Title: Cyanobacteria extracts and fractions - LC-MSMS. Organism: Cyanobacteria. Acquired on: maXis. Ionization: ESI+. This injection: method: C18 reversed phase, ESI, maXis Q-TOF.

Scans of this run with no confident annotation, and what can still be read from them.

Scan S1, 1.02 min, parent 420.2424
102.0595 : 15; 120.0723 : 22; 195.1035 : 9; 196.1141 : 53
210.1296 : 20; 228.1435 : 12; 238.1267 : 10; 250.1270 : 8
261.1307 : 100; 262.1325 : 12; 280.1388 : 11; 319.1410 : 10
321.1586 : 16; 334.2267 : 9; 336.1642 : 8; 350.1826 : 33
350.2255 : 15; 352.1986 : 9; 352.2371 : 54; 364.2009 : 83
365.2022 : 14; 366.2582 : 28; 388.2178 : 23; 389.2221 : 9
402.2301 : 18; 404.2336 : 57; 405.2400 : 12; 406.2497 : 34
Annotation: Mass differences fit H2O to 402.2301. No confident formula. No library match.

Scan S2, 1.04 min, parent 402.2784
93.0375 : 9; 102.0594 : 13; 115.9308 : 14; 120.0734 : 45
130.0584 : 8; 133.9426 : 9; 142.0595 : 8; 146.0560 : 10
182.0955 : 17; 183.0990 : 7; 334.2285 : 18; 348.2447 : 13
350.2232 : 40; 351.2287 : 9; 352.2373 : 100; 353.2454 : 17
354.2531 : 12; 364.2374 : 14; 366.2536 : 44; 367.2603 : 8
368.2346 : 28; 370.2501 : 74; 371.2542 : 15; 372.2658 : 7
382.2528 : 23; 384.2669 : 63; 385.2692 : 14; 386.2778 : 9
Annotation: Mass differences fit H2O to 384.2669, CH4O to 370.2501, 2 H2O to 366.2536, 3 H2O to 348.2447. Fragments with one fitting formula: 142.0595 C5H8N3O2+. Ranked ion formulas (unconfirmed): C21H41NO4P+ (83% of fragment height); C23H36N3O3+ (83% of fragment height). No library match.

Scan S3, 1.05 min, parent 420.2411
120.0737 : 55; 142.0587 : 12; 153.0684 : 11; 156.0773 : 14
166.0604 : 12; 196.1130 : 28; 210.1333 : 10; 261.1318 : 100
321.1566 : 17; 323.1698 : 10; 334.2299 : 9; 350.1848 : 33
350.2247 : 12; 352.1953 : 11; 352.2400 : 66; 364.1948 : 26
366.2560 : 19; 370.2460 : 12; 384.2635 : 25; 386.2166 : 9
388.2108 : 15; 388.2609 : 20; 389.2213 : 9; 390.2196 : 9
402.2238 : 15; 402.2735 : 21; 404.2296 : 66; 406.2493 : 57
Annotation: Mass differences fit CH4O to 388.2108, HCl to 384.2635. No confident formula. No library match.

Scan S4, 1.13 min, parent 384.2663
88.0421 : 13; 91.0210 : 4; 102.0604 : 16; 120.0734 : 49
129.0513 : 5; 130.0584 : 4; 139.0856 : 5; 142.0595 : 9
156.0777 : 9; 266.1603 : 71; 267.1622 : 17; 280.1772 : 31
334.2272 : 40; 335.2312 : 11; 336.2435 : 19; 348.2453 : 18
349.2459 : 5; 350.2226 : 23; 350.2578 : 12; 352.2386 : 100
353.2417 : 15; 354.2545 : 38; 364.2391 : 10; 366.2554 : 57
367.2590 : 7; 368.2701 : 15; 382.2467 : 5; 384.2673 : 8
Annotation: Mass differences fit H2O to 366.2554, CH2O to 354.2545, CH4O to 352.2386, 2 H2O to 348.2453. Fragments with one fitting formula: 142.0595 C5H8N3O2+. No confident formula. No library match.

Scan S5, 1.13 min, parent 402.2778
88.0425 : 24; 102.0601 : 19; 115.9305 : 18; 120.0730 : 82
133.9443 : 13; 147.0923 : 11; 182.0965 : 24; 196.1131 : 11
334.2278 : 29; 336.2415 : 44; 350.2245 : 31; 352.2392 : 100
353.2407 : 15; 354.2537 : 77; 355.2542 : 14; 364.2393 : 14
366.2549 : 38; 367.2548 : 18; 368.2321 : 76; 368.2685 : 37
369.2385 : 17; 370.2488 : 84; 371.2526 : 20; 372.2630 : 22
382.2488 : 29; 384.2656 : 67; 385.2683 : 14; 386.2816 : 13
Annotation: Mass differences fit H2O to 384.2656, CH2O to 372.2630, CH4O to 370.2488, 2 H2O to 366.2549. No confident formula. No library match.

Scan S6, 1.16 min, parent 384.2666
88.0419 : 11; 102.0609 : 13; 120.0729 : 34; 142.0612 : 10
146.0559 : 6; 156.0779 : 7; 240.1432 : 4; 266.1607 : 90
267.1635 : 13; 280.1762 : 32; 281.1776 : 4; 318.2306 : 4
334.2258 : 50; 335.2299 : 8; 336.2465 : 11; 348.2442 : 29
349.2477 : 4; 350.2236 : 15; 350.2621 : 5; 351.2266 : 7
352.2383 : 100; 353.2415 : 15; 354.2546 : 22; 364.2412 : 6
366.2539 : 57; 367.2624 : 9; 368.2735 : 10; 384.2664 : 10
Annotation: Mass differences fit H2O to 366.2539, CH2O to 354.2546, CH4O to 352.2383, 2 H2O to 348.2442. No confident formula. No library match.

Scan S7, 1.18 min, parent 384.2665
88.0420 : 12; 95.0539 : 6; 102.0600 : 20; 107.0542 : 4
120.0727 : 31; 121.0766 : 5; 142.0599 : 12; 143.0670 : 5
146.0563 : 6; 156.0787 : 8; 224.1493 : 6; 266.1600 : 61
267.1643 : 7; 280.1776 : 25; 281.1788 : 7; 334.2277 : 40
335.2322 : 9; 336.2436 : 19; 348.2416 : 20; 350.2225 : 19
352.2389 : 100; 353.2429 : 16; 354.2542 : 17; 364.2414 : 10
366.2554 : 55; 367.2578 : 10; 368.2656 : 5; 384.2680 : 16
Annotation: Mass differences fit H2O to 366.2554, CH2O to 354.2542, CH4O to 352.2389, 2 H2O to 348.2416. No confident formula. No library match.

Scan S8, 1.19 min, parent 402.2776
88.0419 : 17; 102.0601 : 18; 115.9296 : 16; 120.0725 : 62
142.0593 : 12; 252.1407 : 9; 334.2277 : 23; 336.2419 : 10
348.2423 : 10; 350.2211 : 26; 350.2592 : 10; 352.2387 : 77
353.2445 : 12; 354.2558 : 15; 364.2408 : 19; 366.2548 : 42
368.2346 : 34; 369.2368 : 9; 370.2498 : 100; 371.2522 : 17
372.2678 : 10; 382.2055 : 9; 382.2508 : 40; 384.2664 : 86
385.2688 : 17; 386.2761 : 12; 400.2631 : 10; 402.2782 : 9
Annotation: Mass differences fit H2O to 384.2664, CH2O to 372.2678, CH4O to 370.2498, 2 H2O to 366.2548. Ranked ion formulas (unconfirmed): C23H36N3O3+ (77% of fragment height). Top candidate: [M+H]+ of C23H35N3O3. Under C23H36N3O3+: assigned ions: 384.2664 C23H34N3O2+, 372.2678 C22H34N3O2+, 370.2498 C22H32N3O2+, 368.2346 C22H30N3O2+, 366.2548 C23H32N3O+, 354.2558 C22H32N3O+, 352.2387 C22H30N3O+, 350.2211 C22H28N3O+, 348.2423 C23H30N3+, 336.2419 C22H30N3+, 334.2277 C22H28N3+, 142.0593 C5H8N3O2+. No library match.
